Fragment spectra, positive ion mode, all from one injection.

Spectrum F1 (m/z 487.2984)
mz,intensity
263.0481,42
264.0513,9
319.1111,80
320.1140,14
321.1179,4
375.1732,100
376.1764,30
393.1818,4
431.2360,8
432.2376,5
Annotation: [M+H]+ of C29H43O4P; best candidate, uncertain: CC(C)(C)c1cc2c(c(C(C)(C)C)c1)OP(=O)(O)Oc1c(cc(C(C)(C)C)cc1C(C)(C)C)C2. Class: Organic phosphoric acids and derivatives. tR 7.8 min.
Annotated peaks: 431.2360 = C25H36O4P+ (C4H8 lost); 375.1732 = C21H28O4P+; 319.1111 = C17H20O4P+
Candidates for C29H43O4P [M+H]+, with the chance of each: CC(C)(C)c1cc2c(c(C(C)(C)C)c1)OP(=O)(O)Oc1c(cc(C(C)(C)C)cc1C(C)(C)C)C2 (58%); not listed (42%)

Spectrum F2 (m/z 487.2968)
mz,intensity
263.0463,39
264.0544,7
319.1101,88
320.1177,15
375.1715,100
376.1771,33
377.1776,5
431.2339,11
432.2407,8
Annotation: [M+H]+ of C29H43O4P; best candidate, uncertain: CC(C)(C)c1cc2c(c(C(C)(C)C)c1)OP(=O)(O)Oc1c(cc(C(C)(C)C)cc1C(C)(C)C)C2. Class: Organic phosphoric acids and derivatives. tR 7.8 min.
Annotated peaks: 431.2339 = C25H36O4P+ (C4H8 lost); 375.1715 = C21H28O4P+; 319.1101 = C17H20O4P+; 263.0463 = C13H12O4P+
Candidates for C29H43O4P [M+H]+, with the chance of each: CC(C)(C)c1cc2c(c(C(C)(C)C)c1)OP(=O)(O)Oc1c(cc(C(C)(C)C)cc1C(C)(C)C)C2 (53%); CC(C)(C)c1ccc2c(C(C)(C)C)c1Cc1c(C(C)(C)C)ccc(c1C(C)(C)C)OP(=O)(O)O2 (4%); COP1(=O)Oc2c(cc(C(C)(C)C)cc2C(C)(C)C)-c2cc(C(C)(C)C)cc(C(C)(C)C)c2O1 (4%); CC(C)(C)c1cc2c(c(C(C)(C)C)c1)Cc1c(cc(C(C)(C)C)cc1C(C)(C)C)OP(=O)(O)O2 (4%); not listed (35%)

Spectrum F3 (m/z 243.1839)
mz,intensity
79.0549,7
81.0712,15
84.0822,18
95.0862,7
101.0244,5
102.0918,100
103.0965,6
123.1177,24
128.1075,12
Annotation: Fragments with one fitting formula: 123.1177 C9H15+, 95.0862 C7H11+, 84.0822 C5H10N+, 81.0712 C6H9+, 79.0549 C6H7+. No formula scored well. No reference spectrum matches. tR 2.5 min.

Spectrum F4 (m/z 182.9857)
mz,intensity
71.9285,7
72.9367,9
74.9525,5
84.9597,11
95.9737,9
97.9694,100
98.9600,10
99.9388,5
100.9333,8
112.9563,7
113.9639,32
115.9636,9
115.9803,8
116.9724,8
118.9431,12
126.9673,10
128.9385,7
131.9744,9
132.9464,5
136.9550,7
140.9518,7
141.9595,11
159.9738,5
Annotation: Likely inorganic or metal-containing ion. tR 12.4 min.

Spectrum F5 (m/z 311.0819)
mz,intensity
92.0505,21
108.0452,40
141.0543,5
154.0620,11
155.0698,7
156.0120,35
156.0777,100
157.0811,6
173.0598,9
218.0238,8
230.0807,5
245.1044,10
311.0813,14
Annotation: Likely Sulfadimethoxine, COc1cc(NS(=O)(=O)c2ccc(N)cc2)nc(OC)n1 (C12H14N4O4S, [M+H]+). Class: Benzene and substituted derivatives. tR 3.9 min.
Annotated peaks: 311.0813 = C12H15N4O4S+ (precursor); 245.1044 = C12H13N4O2+ (H2O2S lost); 218.0238 = C6H8N3O4S+ (C6H7N lost); 156.0777 = C6H10N3O2+; 156.0120 = C6H6NO2S+; 155.0698 = C8H11O3+; 154.0620 = C6H8N3O2+; 141.0543 = C7H9O3+; 108.0452 = C6H6NO+; 92.0505 = C6H6N+
Candidates for C12H14N4O4S [M+H]+, with the chance of each: Sulfadimethoxine, COc1cc(NS(=O)(=O)c2ccc(N)cc2)nc(OC)n1 (79%); sulphamoprine, COc1cc(OC)nc(NS(=O)(=O)c2ccc(N)cc2)n1 (9%); Sulfadoxine, COc1ncnc(NS(=O)(=O)c2ccc(N)cc2)c1OC (5%); not listed (7%)

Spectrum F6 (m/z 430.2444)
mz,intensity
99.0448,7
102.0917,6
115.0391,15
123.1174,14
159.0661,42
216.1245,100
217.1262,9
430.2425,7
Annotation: Likely COC(=O)CCC(=O)OCCN1C(C)(C)CC(OC(=O)CCC(=O)OC)CC1(C)C (C21H35NO8, [M+H]+). Class: Carboxylic acids and derivatives. tR 3.4 min.
Annotated peaks: 430.2425 = C21H36NO8+ (precursor); 216.1245 = C10H18NO4+; 159.0661 = C7H11O4+; 123.1174 = C9H15+; 115.0391 = C5H7O3+; 102.0917 = C5H12NO+; 99.0448 = C5H7O2+
Candidates for C21H35NO8 [M+H]+, with the chance of each: COC(=O)CCC(=O)OCCN1C(C)(C)CC(OC(=O)CCC(=O)OC)CC1(C)C (78%); not listed (22%)

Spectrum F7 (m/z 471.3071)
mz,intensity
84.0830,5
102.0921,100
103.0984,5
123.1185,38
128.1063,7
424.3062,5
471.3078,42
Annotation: Likely formula C24H42N2O7 ([M+H]+, ion C24H43N2O7+). tR 4.7 min.
Annotated peaks: 471.3078 = C24H43N2O7+ (precursor); 128.1063 = C7H14NO+; 123.1185 = C9H15+; 102.0921 = C5H12NO+

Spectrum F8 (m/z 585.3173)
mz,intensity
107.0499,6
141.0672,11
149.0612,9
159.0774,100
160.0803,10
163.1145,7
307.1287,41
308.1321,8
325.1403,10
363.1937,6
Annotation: Likely CC(C)(C)c1cc(CCC(=O)OCCNC(=O)C(=O)NCCOC(=O)CCc2ccc(O)c(C(C)(C)C)c2)ccc1O (C32H44N2O8, [M+H]+). Class: Carboxylic acids and derivatives. tR 8.4 min.
Annotated peaks: 307.1287 = C15H19N2O5+; 159.0774 = C6H11N2O3+; 149.0612 = C9H9O2+; 141.0672 = C6H9N2O2+; 107.0499 = C7H7O+ hydroxybenzyl
Candidates for C32H44N2O8 [M+H]+, with the chance of each: CC(C)(C)c1cc(CCC(=O)OCCNC(=O)C(=O)NCCOC(=O)CCc2ccc(O)c(C(C)(C)C)c2)ccc1O (71%); not listed (29%)

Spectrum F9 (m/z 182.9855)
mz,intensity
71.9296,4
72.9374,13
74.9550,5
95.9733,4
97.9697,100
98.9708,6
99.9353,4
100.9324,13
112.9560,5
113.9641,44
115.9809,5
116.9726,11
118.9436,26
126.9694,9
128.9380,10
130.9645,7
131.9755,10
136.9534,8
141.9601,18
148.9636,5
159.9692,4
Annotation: Likely inorganic or metal-containing ion. tR 12.4 min.

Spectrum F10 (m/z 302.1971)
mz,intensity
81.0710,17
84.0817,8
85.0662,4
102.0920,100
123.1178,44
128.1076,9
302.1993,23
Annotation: [M+H]+ of C15H27NO5; best candidate, uncertain: CC1(C)CC(OC(=O)CCC(=O)O)CC(C)(C)N1CCO. tR 0.7 min.
Annotated peaks: 302.1993 = C15H28NO5+ (precursor); 128.1076 = C7H14NO+; 123.1178 = C9H15+; 102.0920 = C5H12NO+; 85.0662 = C5H9O+; 84.0817 = C5H10N+; 81.0710 = C6H9+
Candidates for C15H27NO5 [M+H]+, with the chance of each: CC1(C)CC(OC(=O)CCC(=O)O)CC(C)(C)N1CCO (65%); CC1(C)CC(O)CC(C)(C)N1CCOC(=O)CCC(=O)O (5%); CCON1C(C)(C)CC(OC(=O)CCC(=O)O)CC1(C)C (4%); CC(O)N1C(C)(C)CC(OC(=O)CCC(=O)O)CC1(C)C (3%); not listed (23%)

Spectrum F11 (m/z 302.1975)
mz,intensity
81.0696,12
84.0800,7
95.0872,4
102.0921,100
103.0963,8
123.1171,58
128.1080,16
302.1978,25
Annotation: [M+H]+ of C15H27NO5; best candidate, uncertain: CC1(C)CC(OC(=O)CCC(=O)O)CC(C)(C)N1CCO. tR 0.7 min.
Annotated peaks: 302.1978 = C15H28NO5+ (precursor); 128.1080 = C7H14NO+; 123.1171 = C9H15+; 102.0921 = C5H12NO+; 95.0872 = C7H11+; 84.0800 = C5H10N+; 81.0696 = C6H9+
Candidates for C15H27NO5 [M+H]+, with the chance of each: CC1(C)CC(OC(=O)CCC(=O)O)CC(C)(C)N1CCO (66%); CC1(C)CC(O)CC(C)(C)N1CCOC(=O)CCC(=O)O (5%); CCON1C(C)(C)CC(OC(=O)CCC(=O)O)CC1(C)C (4%); CC(O)N1C(C)(C)CC(OC(=O)CCC(=O)O)CC1(C)C (3%); not listed (22%)

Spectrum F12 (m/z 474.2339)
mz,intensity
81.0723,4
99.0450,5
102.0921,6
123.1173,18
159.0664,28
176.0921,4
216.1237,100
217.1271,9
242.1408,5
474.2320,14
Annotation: Ion formula probably C22H36NO10+. tR 3.1 min.
Annotated peaks: 474.2320 = C22H36NO10+ (precursor); 242.1408 = C12H20NO4+; 216.1237 = C10H18NO4+; 176.0921 = C7H14NO4+; 159.0664 = C7H11O4+; 123.1173 = C9H15+; 102.0921 = C5H12NO+; 99.0450 = C5H7O2+

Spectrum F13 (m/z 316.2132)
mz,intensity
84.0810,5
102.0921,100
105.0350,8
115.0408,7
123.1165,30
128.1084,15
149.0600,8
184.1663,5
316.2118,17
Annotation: Likely formula C16H29NO5 ([M+H]+, ion C16H30NO5+). Class: Fatty Acyls. tR 2.4 min.
Annotated peaks: 316.2118 = C16H30NO5+ (precursor); 149.0600 = C9H9O2+; 128.1084 = C7H14NO+; 123.1165 = C9H15+; 115.0408 = C5H7O3+; 105.0350 = C7H5O+; 102.0921 = C5H12NO+; 84.0810 = C5H10N+
Candidates for C16H29NO5 [M+H]+, with the chance of each: COC(=O)CCC(=O)OCCN1C(C)(C)CC(O)CC1(C)C (21%); COC(=O)CCC(=O)OC1CC(C)(C)N(CCO)C(C)(C)C1 (in silico) (6%); not listed (73%)

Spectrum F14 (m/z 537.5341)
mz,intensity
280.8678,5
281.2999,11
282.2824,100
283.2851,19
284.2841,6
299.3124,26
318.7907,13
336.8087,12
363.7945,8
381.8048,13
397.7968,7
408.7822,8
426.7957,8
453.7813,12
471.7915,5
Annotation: [M+H]+ of C34H68N2O2; a weak lead is N-[2-(hexadecanoylamino)ethyl]hexadecanamide, CCCCCCCCCCCCCCCC(=O)NCCNC(=O)CCCCCCCCCCCCCCC or something close to it. tR 11.4 min.

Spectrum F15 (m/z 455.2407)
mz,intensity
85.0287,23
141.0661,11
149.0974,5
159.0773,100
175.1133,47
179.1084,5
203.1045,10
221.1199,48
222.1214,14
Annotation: Candidate ion formulas, none certain: C25H36NaO6+ (score 0.08, explains 100%); C22H35N2O8+ (score 0.08, explains 100%). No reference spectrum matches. tR 5.5 min.

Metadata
Mass spectrometer: maXis
Method: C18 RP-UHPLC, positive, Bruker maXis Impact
Run type: blank
Data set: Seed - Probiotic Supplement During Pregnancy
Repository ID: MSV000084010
